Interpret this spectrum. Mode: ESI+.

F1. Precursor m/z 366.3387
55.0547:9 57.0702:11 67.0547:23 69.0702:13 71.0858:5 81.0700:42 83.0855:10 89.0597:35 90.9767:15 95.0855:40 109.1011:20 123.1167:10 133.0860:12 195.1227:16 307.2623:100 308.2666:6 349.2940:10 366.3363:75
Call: Best ion formula, uncertain: C23H44NO2+. Estimated probability 0.75. It comes off at 6.8 min.
Peak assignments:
366.3363 precursor
307.2623 C20H35O2+ (C3H9N lost)
123.1167 C9H15+
109.1011 C8H13+
95.0855 C7H11+
83.0855 C6H11+
81.0700 C6H9+
71.0858 C5H11+
69.0702 C5H9+
67.0547 C5H7+
57.0702 C4H9+
55.0547 C4H7+
